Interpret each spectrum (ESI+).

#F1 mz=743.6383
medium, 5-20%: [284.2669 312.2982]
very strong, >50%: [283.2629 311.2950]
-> Best ion formula, uncertain: C44H87O8+. It comes off at 531 s.
Fragment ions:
- m/z 283.2629 C18H35O2+
- m/z 311.2950 C20H39O2+
Possible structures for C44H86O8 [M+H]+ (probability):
- 45% CCCCCCCCCCCCCCCCCC(=O)OCCOCCOCCOCCOCCOC(=O)CCCCCCCCCCCCCCC
- 55% something else

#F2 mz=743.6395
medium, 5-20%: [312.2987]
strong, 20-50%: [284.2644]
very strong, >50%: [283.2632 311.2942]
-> Best ion formula, uncertain: C44H87O8+. It comes off at 532 s.
Fragment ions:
- m/z 283.2632 C18H35O2+
- m/z 311.2942 C20H39O2+
Possible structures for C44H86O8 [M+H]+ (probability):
- 45% CCCCCCCCCCCCCCCCCC(=O)OCCOCCOCCOCCOCCOC(=O)CCCCCCCCCCCCCCC
- 55% something else

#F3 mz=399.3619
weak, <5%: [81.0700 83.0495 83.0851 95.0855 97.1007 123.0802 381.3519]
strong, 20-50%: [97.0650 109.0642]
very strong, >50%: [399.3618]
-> [M+H]+ of C28H46O; best candidate, uncertain: campest-4-en-3-one, CC(C)C(C)CCC(C)C1CCC2C3CCC4=CC(=O)CCC4(C)C3CCC12C. Likely class: Steroids and steroid derivatives. It comes off at 533 s.
Fragment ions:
- m/z 81.0700 C6H9+
- m/z 83.0495 C5H7O+
- m/z 83.0851 C6H11+
- m/z 95.0855 C7H11+
- m/z 97.0650 C6H9O+
- m/z 97.1007 C7H13+
- m/z 109.0642 C7H9O+
- m/z 123.0802 C8H11O+
- m/z 381.3519 C28H45+ (loss of H2O)
- m/z 399.3618 C28H47O+ precursor
Possible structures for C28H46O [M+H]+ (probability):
- 69% campest-4-en-3-one, CC(C)C(C)CCC(C)C1CCC2C3CCC4=CC(=O)CCC4(C)C3CCC12C
- 3% CCC(C)CCCC(C)C1CCC2C3CCC4=CC(=O)CCC4(C)C3CCC12C
- 28% something else

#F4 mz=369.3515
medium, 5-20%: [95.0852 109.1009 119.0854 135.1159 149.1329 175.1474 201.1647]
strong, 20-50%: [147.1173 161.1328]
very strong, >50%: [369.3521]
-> [M+H-H2O]+ of C27H46O; best candidate, uncertain: Cholesterol, CC(C)CCCC(C)C1CCC2C3CC=C4CC(O)CCC4(C)C3CCC12C. Likely class: Steroids and steroid derivatives. It comes off at 547 s.
Fragment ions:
- m/z 95.0852 C7H11+
- m/z 109.1009 C8H13+
- m/z 119.0854 C9H11+
- m/z 135.1159 C10H15+
- m/z 147.1173 C11H15+
- m/z 149.1329 C11H17+
- m/z 161.1328 C12H17+
- m/z 175.1474 C13H19+ (loss of C14H26)
- m/z 201.1647 C15H21+ (loss of C12H24)
- m/z 369.3521 C27H45+ precursor
Possible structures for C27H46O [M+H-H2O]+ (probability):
- 60% Cholesterol, CC(C)CCCC(C)C1CCC2C3CC=C4CC(O)CCC4(C)C3CCC12C
- 40% something else

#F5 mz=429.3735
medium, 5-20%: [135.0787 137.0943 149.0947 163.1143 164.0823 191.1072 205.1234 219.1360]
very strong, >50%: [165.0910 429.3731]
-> Composition C29H49O2+; not identified further. A better scan would help confirm this. It comes off at 544 s.
Fragment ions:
- m/z 164.0823 C10H12O2+•
- m/z 165.0910 C10H13O2+
- m/z 191.1072 C12H15O2+
- m/z 429.3731 C29H49O2+ precursor

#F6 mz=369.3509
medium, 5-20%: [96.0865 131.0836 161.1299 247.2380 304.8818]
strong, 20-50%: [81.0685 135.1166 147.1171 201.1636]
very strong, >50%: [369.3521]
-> Composition C27H45+; not identified further. It comes off at 541 s.

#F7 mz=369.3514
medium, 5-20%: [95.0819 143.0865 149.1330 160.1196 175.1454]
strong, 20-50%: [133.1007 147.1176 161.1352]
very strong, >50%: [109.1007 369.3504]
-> Composition C27H45+; not identified further. It comes off at 542 s.

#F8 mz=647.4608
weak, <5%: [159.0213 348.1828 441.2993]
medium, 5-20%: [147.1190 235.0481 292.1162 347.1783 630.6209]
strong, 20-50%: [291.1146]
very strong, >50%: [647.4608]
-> Formula: undetermined. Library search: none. It comes off at 539 s.

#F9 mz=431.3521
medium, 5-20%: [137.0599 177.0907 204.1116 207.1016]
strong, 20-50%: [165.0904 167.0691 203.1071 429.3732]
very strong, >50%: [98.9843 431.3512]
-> Best ion formula, uncertain: C28H47O3+. It comes off at 536 s.

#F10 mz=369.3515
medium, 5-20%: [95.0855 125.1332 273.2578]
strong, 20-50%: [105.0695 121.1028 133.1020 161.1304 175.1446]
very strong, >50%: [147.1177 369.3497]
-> Composition C27H45+; not identified further. A better scan would help confirm this. It comes off at 543 s.

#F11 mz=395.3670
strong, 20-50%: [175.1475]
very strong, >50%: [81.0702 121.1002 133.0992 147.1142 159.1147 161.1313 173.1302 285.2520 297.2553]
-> Low-mass fragments fit 81.0702 C6H9+. Formula: undetermined. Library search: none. It comes off at 545 s.

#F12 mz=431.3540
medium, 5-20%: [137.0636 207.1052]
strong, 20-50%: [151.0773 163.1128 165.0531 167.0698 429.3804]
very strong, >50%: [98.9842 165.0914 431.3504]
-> Low-mass fragments fit 165.0914 C10H13O2+. Formula: undetermined. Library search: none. It comes off at 547 s.

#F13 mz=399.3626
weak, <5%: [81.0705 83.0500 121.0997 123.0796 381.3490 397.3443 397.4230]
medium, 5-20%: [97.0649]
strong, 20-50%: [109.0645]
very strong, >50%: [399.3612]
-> Best ion formula, uncertain: C28H47O+. A better scan would help confirm this. It comes off at 531 s.
Fragment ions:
- m/z 81.0705 C6H9+
- m/z 83.0500 C5H7O+
- m/z 97.0649 C6H9O+
- m/z 109.0645 C7H9O+
- m/z 123.0796 C8H11O+
- m/z 399.3612 C28H47O+ precursor
Possible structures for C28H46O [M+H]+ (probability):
- 15% CCC(C)CCCC(C)C1CCC2C3CCC4=CC(=O)CCC4(C)C3CCC12C
- 4% campest-4-en-3-one, CC(C)C(C)CCC(C)C1CCC2C3CCC4=CC(=O)CCC4(C)C3CCC12C
- 3% CC(C)CCCC(C)C1CCC2C3C(C)CC4=CC(=O)CCC4(C)C3CCC12C
- 3% CCC(CCCC(C)C)C1CCC2C3CCC4=CC(=O)CCC4(C)C3CCC12C
- 75% something else

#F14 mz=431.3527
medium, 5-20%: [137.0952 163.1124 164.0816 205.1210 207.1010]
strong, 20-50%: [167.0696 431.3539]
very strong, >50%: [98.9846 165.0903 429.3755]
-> Low-mass fragments fit 163.1124 C11H15O+. Formula: undetermined. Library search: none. It comes off at 538 s.

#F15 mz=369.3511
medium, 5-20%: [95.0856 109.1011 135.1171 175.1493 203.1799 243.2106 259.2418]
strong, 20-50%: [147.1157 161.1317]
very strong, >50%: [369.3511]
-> Composition C27H45+; not identified further. Likely class: Steroids and steroid derivatives. It comes off at 545 s.
Fragment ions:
- m/z 95.0856 C7H11+
- m/z 109.1011 C8H13+
- m/z 135.1171 C10H15+
- m/z 161.1317 C12H17+
- m/z 203.1799 C15H23+ (loss of C12H22)
- m/z 243.2106 C18H27+ (loss of C9H18)
- m/z 259.2418 C19H31+ (loss of C8H14)
- m/z 369.3511 C27H45+ precursor

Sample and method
Organism: Homo sapiens
Acquired on: maXis
Preparation in this study: Fecal extracts analysed by untargeted LC-MS/MS on a Bruker maXis qTOF mass spectrometer.
Sample metadata: plant types per week: fewer than 5; method: maXis qTOF LC-MS/MS; material: feces
Study: Feature-Based Molecular Networking Workshop - American Gut subset with metadata for plant consumption
